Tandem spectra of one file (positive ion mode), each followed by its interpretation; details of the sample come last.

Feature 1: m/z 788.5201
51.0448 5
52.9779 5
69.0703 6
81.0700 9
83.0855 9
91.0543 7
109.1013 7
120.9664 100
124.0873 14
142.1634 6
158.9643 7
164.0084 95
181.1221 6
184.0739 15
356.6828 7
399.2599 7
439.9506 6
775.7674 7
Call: The ion is C43H76NNaO8P+. Retention 496 s.

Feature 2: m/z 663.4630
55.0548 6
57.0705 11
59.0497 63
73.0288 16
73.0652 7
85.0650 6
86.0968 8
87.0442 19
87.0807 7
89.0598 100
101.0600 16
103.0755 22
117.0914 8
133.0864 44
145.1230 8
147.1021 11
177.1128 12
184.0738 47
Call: Small ions: 147.1021 C7H15O3+, 145.1230 C8H17O2+, 133.0864 C6H13O3+, 117.0914 C6H13O2+, 103.0755 C5H11O2+, 101.0600 C5H9O2+, 89.0598 C4H9O2+, 87.0807 C5H11O+, 87.0442 C4H7O2+, 86.0968 C5H12N+, 85.0650 C5H9O+, 73.0652 C4H9O+, 73.0288 C3H5O2+, 59.0497 C3H7O+, 55.0548 C4H7+. Commonly read as 133.0864 (polyethylene glycol unit), 89.0598 (polyethylene glycol unit), though other structures fit. Retention 384 s.

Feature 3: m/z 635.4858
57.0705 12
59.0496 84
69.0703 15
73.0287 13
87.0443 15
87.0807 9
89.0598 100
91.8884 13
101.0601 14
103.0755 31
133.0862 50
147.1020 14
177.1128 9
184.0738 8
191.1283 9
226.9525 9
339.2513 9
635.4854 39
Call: Small ions: 147.1020 C7H15O3+, 133.0862 C6H13O3+, 103.0755 C5H11O2+, 101.0601 C5H9O2+, 89.0598 C4H9O2+, 87.0807 C5H11O+, 87.0443 C4H7O2+, 73.0287 C3H5O2+, 69.0703 C5H9+, 59.0496 C3H7O+. Commonly read as 133.0862 (polyethylene glycol unit), 89.0598 (polyethylene glycol unit), though other structures fit. Retention 412 s.

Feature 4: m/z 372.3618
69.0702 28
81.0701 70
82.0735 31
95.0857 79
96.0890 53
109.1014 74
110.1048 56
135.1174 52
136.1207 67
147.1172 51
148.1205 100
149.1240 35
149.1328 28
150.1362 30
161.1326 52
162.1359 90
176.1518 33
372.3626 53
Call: Small ions: 161.1326 C12H17+, 149.1328 C11H17+, 147.1172 C11H15+, 135.1174 C10H15+, 109.1014 C8H13+, 95.0857 C7H11+, 81.0701 C6H9+, 69.0702 C5H9+. Retention 460 s.

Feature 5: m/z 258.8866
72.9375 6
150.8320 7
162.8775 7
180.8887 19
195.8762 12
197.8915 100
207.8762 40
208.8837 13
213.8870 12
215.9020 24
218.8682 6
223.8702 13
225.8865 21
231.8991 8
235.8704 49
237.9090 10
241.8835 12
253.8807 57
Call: Reads as inorganic or metal-containing ion. Confidence 0.80. Retention 542 s.

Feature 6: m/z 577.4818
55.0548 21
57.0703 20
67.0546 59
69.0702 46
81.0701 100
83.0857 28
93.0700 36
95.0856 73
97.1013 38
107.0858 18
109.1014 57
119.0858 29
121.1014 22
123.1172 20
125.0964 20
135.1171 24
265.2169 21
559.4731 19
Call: Tentative composition C36H65O5+. This ion alone may not settle the call. Confidence 0.62. Retention 459 s.
Fragment ions: m/z 55.0548 C4H7+ | m/z 57.0703 C4H9+ | m/z 67.0546 C5H7+ | m/z 69.0702 C5H9+ | m/z 81.0701 C6H9+ | m/z 83.0857 C6H11+ | m/z 93.0700 C7H9+ | m/z 95.0856 C7H11+ | m/z 97.1013 C7H13+ | m/z 107.0858 C8H11+ | m/z 109.1014 C8H13+ | m/z 119.0858 C9H11+ | m/z 121.1014 C9H13+ | m/z 123.1172 C9H15+ | m/z 125.0964 C8H13O+ | m/z 135.1171 C10H15+ | m/z 265.2169 C17H29O2+ | m/z 559.4731 C36H63O4+ loss of H2O

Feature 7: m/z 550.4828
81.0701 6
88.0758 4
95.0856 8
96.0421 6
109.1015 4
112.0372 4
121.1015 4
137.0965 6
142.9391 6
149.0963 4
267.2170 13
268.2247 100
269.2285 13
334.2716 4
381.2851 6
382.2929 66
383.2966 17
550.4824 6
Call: Small ions: 137.0965 C9H13O+, 95.0856 C7H11+, 81.0701 C6H9+. Retention 414 s.

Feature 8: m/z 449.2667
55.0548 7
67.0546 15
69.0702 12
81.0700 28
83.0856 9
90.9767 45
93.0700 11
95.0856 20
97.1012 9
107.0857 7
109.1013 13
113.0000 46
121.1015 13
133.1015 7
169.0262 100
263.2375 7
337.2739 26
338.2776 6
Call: [M+H]+ of C22H41O7P; a weak lead is CCCCCC=CCC=CCCCCCCCC(=O)OCC(O)COP(=O)(O)OC or something close to it. Class: Glycerophospholipids. Confidence 0.52. Retention 412 s.
Fragment ions: m/z 55.0548 C4H7+ | m/z 67.0546 C5H7+ | m/z 69.0702 C5H9+ | m/z 81.0700 C6H9+ | m/z 83.0856 C6H11+ | m/z 93.0700 C7H9+ | m/z 95.0856 C7H11+ | m/z 97.1012 C7H13+ | m/z 107.0857 C8H11+ | m/z 109.1013 C8H13+ | m/z 113.0000 CH6O4P+ | m/z 121.1015 C9H13+ | m/z 133.1015 C10H13+ | m/z 169.0262 C4H10O5P+ | m/z 263.2375 C18H31O+ | m/z 337.2739 C21H37O3+
Candidates for C22H41O7P [M+H]+, with the chance of each: 0.25 CCCCCC=CCC=CCCCCCCCC(=O)OCC(O)COP(=O)(O)OC | 0.05 CCCCCC=CCC=CCCCCCCCC(=O)OC(CO)COP(=O)(O)OC (in silico) | 0.70 something else

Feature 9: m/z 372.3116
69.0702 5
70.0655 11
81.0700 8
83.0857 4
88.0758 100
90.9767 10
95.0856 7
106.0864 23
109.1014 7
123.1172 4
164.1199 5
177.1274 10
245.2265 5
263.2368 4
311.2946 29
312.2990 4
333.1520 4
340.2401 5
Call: Tentative formulas, best first: C21H42NO4+ (78% of fragment height). Under C21H42NO4+: assigned ions: 311.2946 C20H39O2+, 263.2368 C18H31O+, 245.2265 C18H29+, 177.1274 C12H17O+, 109.1014 C8H13+, 106.0864 C4H12NO2+, 95.0856 C7H11+, 88.0758 C4H10NO+, 83.0857 C6H11+, 81.0700 C6H9+, 70.0655 C4H8N+, 69.0702 C5H9+. Retention 375 s.

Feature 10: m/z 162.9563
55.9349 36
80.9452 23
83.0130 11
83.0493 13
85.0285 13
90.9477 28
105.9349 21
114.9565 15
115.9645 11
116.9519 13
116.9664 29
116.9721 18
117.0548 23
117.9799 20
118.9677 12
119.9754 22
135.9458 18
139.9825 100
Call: Reads as inorganic or metal-containing ion. Confidence 0.80. Retention 545 s.

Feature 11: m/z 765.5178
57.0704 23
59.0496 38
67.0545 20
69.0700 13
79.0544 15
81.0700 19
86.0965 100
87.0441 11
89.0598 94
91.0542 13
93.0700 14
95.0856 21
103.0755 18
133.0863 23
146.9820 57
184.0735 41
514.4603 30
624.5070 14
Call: Small ions: 133.0863 C6H13O3+, 103.0755 C5H11O2+, 95.0856 C7H11+, 93.0700 C7H9+, 91.0542 C7H7+, 89.0598 C4H9O2+, 87.0441 C4H7O2+, 86.0965 C5H12N+, 81.0700 C6H9+, 79.0544 C6H7+, 69.0700 C5H9+, 67.0545 C5H7+, 59.0496 C3H7O+, 57.0704 C4H9+. Commonly read as 133.0863 (polyethylene glycol unit), 89.0598 (polyethylene glycol unit), though other structures fit. Retention 379 s.

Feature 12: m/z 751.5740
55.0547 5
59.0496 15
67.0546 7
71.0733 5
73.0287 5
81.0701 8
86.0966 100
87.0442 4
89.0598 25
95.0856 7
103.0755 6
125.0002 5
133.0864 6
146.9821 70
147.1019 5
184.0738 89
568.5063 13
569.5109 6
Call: C41H81N2NaO6P+; most likely C41H81N2O6P as [M+Na]+. No structure assigned. Confidence 0.78. Retention 416 s.
Fragment ions: m/z 55.0547 C4H7+ | m/z 59.0496 C3H7O+ | m/z 67.0546 C5H7+ | m/z 73.0287 C3H5O2+ | m/z 81.0701 C6H9+ | m/z 86.0966 C5H12N+ | m/z 87.0442 C4H7O2+ | m/z 95.0856 C7H11+ | m/z 103.0755 C5H11O2+ | m/z 146.9821 C2H5NaO4P+ | m/z 147.1019 C7H15O3+ | m/z 568.5063 C36H67NNaO2+

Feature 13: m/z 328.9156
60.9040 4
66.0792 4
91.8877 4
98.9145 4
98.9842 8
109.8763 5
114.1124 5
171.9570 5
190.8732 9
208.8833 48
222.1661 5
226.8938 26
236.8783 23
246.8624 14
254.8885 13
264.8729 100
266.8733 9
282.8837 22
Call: Reads as inorganic or metal-containing ion. Confidence 0.80. Retention 595 s.

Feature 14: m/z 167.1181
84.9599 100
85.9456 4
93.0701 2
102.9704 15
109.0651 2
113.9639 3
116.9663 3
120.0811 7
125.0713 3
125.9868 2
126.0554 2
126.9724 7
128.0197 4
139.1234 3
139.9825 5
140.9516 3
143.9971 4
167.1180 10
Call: Tentative composition C9H15N2O+. This spectrum alone may not be enough to confirm it. Much of the strong signal is not assigned to this ion. Retention 569 s.

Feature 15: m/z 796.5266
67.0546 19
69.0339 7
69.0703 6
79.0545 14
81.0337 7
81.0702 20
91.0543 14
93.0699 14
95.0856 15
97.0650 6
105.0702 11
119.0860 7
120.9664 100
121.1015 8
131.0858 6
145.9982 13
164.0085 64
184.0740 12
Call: Tentative composition C45H76NNaO7P+. Class: Glycerophospholipids. This ion alone may not settle the call. Confidence 0.84. Retention 497 s.
Fragment ions: m/z 67.0546 C5H7+ | m/z 69.0339 C4H5O+ | m/z 69.0703 C5H9+ | m/z 79.0545 C6H7+ | m/z 81.0337 C5H5O+ | m/z 81.0702 C6H9+ | m/z 91.0543 C7H7+ | m/z 93.0699 C7H9+ | m/z 95.0856 C7H11+ | m/z 97.0650 C6H9O+ | m/z 105.0702 C8H9+ | m/z 119.0860 C9H11+ | m/z 121.1015 C9H13+ | m/z 131.0858 C10H11+ | m/z 145.9982 C2H6NNaO3P+ | m/z 164.0085 C2H8NNaO4P+

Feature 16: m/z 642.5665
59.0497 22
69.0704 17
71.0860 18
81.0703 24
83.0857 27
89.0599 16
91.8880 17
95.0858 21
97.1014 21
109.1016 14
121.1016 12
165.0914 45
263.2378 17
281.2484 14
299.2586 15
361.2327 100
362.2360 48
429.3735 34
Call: Small ions: 165.0914 C10H13O2+, 121.1016 C9H13+, 109.1016 C8H13+, 97.1014 C7H13+, 95.0858 C7H11+, 89.0599 C4H9O2+, 83.0857 C6H11+, 81.0703 C6H9+, 71.0860 C5H11+, 69.0704 C5H9+. Commonly read as 89.0599 (polyethylene glycol unit), though other structures fit. Retention 450 s.

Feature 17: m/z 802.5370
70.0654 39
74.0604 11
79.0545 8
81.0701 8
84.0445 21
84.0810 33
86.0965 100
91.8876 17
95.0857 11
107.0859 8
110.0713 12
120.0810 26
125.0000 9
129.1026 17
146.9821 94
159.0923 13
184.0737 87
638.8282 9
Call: C44H78NNaO8P+; most likely C44H78NO8P as [M+Na]+. No structure assigned. Class: Glycerophospholipids. A better scan would help confirm this. Confidence 0.83. Retention 499 s.
Fragment ions: m/z 70.0654 C4H8N+ | m/z 74.0604 C3H8NO+ | m/z 79.0545 C6H7+ | m/z 81.0701 C6H9+ | m/z 84.0445 C4H6NO+ | m/z 84.0810 C5H10N+ | m/z 86.0965 C5H12N+ | m/z 95.0857 C7H11+ | m/z 107.0859 C8H11+ | m/z 120.0810 C8H10N+ | m/z 146.9821 C2H5NaO4P+

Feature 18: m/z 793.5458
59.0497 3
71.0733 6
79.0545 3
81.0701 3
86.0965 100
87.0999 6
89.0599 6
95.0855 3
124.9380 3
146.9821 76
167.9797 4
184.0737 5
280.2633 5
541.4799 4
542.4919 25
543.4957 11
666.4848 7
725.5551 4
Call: Small ions: 89.0599 C4H9O2+, 86.0965 C5H12N+. Retention 395 s.

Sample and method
Species: Homo sapiens
Acquired on: Q Exactive
Study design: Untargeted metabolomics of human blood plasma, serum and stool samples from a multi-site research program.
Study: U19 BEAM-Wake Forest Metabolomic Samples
Keywords: Serum, Plasma, Fecal
Repository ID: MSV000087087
